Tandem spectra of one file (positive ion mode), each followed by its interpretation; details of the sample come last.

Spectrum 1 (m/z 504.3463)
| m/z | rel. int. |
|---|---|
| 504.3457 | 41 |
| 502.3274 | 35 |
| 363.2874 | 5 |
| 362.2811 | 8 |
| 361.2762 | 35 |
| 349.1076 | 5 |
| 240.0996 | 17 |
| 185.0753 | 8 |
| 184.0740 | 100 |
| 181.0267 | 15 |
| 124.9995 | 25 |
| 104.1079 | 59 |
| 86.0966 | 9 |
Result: Tentatively the lipid LPC O-18:3 (C26H50NO6P, [M+H]+). Estimated probability 0.53. Retention 6.7 min.
Assigned peaks: m/z 86.0966 C5H12N+ | m/z 104.1079 C5H14NO+ | m/z 124.9995 C2H6O4P+ | m/z 181.0267 C5H10O5P+ | m/z 184.0740 C5H15NO4P+ | m/z 240.0996 C8H19NO5P+ | m/z 361.2762 C23H37O3+ | m/z 504.3457 C26H51NO6P+ (precursor)

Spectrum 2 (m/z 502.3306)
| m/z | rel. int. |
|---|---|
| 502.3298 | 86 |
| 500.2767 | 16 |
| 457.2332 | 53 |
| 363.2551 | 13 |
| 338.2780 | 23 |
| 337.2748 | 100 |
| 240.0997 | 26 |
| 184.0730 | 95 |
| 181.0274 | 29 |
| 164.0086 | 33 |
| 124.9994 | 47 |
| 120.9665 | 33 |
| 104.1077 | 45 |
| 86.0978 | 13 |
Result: Tentatively the lipid LPC O-18:4 (C26H48NO6P, [M+H]+). Estimated probability 0.65. Retention 6.7 min.
Assigned peaks: m/z 104.1077 C5H14NO+ | m/z 124.9994 C2H6O4P+ | m/z 181.0274 C5H10O5P+ | m/z 184.0730 C5H15NO4P+ | m/z 240.0997 C8H19NO5P+ | m/z 337.2748 C21H37O3+ | m/z 502.3298 C26H49NO6P+ (precursor)

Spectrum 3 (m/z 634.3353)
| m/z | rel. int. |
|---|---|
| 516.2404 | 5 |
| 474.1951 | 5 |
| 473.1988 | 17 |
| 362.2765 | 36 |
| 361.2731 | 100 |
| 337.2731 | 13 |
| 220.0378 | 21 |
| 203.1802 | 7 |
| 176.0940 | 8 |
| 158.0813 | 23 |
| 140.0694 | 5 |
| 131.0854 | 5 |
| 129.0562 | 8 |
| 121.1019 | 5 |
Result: Tentative composition C30H53NO11P+. Estimated probability 0.54. Retention 6.7 min.
Assigned peaks: m/z 121.1019 C9H13+ | m/z 131.0854 C10H11+ | m/z 158.0813 C7H12NO3+ | m/z 203.1802 C15H23+ | m/z 220.0378 C7H11NO5P+ | m/z 337.2731 C21H37O3+ | m/z 361.2731 C23H37O3+

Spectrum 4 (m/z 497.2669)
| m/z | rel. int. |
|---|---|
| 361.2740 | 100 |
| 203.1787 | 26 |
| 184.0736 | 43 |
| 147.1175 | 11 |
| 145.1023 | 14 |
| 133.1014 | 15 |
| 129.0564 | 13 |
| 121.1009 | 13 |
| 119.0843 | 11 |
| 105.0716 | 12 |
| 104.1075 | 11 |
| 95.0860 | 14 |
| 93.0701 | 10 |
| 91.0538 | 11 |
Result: Fragments with one fitting formula: 147.1175 C11H15+, 145.1023 C11H13+, 133.1014 C10H13+, 121.1009 C9H13+, 104.1075 C5H14NO+, 95.0860 C7H11+, 93.0701 C7H9+, 91.0538 C7H7+. No confident formula. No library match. Retention 6.7 min.

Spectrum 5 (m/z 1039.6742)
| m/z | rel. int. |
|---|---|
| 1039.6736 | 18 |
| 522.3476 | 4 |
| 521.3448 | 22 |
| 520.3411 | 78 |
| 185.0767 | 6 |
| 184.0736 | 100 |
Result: Tentative composition C52H101N2O14P2+. Retention 6.7 min.

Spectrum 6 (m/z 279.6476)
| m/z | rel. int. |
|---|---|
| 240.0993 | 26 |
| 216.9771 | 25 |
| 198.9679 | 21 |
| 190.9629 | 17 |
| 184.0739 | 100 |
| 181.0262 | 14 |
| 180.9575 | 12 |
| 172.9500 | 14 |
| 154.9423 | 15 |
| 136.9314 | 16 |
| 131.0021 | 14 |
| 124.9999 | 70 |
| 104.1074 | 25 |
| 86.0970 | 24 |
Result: No confident formula. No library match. Retention 6.7 min.

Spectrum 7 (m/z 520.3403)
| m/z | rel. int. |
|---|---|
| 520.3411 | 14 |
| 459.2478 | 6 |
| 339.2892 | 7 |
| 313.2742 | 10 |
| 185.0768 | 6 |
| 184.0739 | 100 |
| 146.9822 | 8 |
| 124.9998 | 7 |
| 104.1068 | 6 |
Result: Tentatively the lipid LPC 18:2 (C26H50NO7P, [M+H]+). Estimated probability 0.54. Retention 6.9 min.
Assigned peaks: m/z 104.1068 C5H14NO+ | m/z 124.9998 C2H6O4P+ | m/z 184.0739 C5H15NO4P+ | m/z 313.2742 C19H37O3+ | m/z 339.2892 C21H39O3+ | m/z 520.3411 C26H51NO7P+ (precursor)

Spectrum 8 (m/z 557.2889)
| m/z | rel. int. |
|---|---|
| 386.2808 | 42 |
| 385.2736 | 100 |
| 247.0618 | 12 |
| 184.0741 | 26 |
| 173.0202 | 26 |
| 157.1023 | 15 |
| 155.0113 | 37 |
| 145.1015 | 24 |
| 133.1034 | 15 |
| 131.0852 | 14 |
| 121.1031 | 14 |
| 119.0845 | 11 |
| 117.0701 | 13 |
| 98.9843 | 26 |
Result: Tentatively the lipid LPG 22:6 (C28H45O9P, [M+H]+). Estimated probability 0.67. Retention 7.0 min.
Assigned peaks: m/z 98.9843 H4O4P+ | m/z 117.0701 C9H9+ | m/z 131.0852 C10H11+ | m/z 145.1015 C11H13+ | m/z 155.0113 C3H8O5P+ | m/z 157.1023 C12H13+ | m/z 184.0741 C9H12O4+• | m/z 247.0618 C13H11O5+ | m/z 386.2808 C25H38O3+•

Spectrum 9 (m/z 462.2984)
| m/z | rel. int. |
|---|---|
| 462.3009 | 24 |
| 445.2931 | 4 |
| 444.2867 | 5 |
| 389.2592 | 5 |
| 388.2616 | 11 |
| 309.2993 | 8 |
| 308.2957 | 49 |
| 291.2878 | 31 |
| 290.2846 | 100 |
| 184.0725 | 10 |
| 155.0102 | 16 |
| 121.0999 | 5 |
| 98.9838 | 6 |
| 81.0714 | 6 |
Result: Probably LPE O-18:3, C23H44NO6P, as [M+H]+. Estimated probability 0.88. Retention 7.0 min.
Assigned peaks: m/z 98.9838 H4O4P+ | m/z 155.0102 C3H8O5P+ | m/z 290.2846 C20H36N+ | m/z 308.2957 C20H38NO+ | m/z 388.2616 C20H39NO4P+ (C3H6O2 lost) | m/z 444.2867 C23H43NO5P+ (H2O lost) | m/z 462.3009 C23H45NO6P+ (precursor)

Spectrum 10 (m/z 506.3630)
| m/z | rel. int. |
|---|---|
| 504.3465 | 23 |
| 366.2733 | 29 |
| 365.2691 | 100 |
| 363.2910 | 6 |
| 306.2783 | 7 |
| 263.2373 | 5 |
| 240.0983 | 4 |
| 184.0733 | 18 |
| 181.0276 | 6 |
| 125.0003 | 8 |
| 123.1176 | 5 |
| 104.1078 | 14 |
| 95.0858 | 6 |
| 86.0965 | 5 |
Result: Tentatively the lipid LPC O-18:2 (C26H52NO6P, [M+H]+). Estimated probability 0.56. Retention 7.0 min.
Assigned peaks: m/z 86.0965 C5H12N+ | m/z 95.0858 C7H11+ | m/z 104.1078 C5H14NO+ | m/z 123.1176 C9H15+ | m/z 125.0003 C2H6O4P+ | m/z 184.0733 C5H15NO4P+ | m/z 263.2373 C18H31O+ | m/z 306.2783 C20H36NO+ | m/z 363.2910 C23H39O3+

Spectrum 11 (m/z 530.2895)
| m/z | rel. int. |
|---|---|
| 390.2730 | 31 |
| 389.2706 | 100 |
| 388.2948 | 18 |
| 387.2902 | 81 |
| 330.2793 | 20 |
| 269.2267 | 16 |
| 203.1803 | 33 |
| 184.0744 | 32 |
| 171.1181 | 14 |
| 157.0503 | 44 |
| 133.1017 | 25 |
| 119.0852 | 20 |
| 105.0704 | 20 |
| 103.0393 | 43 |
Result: Tentative composition C26H45NO8P+. Estimated probability 0.77. Retention 7.0 min.
Assigned peaks: m/z 103.0393 C4H7O3+ | m/z 105.0704 C8H9+ | m/z 119.0852 C9H11+ | m/z 133.1017 C10H13+ | m/z 157.0503 C7H9O4+ | m/z 171.1181 C13H15+ | m/z 184.0744 C5H15NO4P+ | m/z 203.1803 C15H23+ | m/z 269.2267 C20H29+ | m/z 330.2793 C22H36NO+ | m/z 387.2902 C25H39O3+ | m/z 389.2706 C24H37O4+

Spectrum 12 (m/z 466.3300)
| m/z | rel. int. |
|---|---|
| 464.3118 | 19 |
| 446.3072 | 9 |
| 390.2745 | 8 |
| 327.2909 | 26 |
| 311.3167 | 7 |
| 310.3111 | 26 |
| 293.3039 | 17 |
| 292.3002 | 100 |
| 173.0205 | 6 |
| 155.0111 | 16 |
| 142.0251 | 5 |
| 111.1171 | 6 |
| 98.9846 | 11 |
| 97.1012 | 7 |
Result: Probably LPE O-18:1, C23H48NO6P, as [M+H]+. Estimated probability 0.88. Retention 7.3 min.
Assigned peaks: m/z 97.1012 C7H13+ | m/z 98.9846 H4O4P+ | m/z 111.1171 C8H15+ | m/z 155.0111 C3H8O5P+ | m/z 173.0205 C3H10O6P+ | m/z 292.3002 C20H38N+ | m/z 310.3111 C20H40NO+ | m/z 327.2909 C20H39O3+

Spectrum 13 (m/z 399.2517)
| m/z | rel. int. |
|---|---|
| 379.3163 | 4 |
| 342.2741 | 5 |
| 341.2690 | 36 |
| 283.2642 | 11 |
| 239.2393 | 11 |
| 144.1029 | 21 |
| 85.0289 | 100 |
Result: Fragments with one fitting formula: 144.1029 C7H14NO2+, 85.0289 C4H5O2+. No confident formula. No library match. Retention 7.4 min.

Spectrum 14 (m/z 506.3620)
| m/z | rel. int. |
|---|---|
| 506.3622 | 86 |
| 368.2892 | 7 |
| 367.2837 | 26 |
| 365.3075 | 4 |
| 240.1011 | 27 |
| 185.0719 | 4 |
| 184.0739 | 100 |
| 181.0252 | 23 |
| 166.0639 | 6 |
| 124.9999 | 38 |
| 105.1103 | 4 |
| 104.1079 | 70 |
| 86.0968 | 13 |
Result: Tentatively the lipid LPC O-18:2 (C26H52NO6P, [M+H]+). Estimated probability 0.50. Retention 7.4 min.
Assigned peaks: m/z 86.0968 C5H12N+ | m/z 104.1079 C5H14NO+ | m/z 124.9999 C2H6O4P+ | m/z 166.0639 C5H13NO3P+ | m/z 184.0739 C5H15NO4P+ | m/z 365.3075 C23H41O3+

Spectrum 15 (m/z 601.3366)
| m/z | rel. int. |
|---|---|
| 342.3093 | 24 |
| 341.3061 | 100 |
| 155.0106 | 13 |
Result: Probably LPI 18:0, C27H53O12P, as [M+H]+. Estimated probability 0.78. Retention 7.4 min.
Assigned peaks: m/z 155.0106 C3H8O5P+ | m/z 341.3061 C21H41O3+

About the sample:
Source given for the study: food metagenome
Instrument: maXis
Study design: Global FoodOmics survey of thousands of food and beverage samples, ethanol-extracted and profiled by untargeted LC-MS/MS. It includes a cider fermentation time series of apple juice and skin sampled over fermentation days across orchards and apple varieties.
Sample: material: food; extract: ethanol-water; method: C18 reverse phase, positive ESI, maXis Impact HD
Project: GFOP - Food - Plate1-26;28
Repository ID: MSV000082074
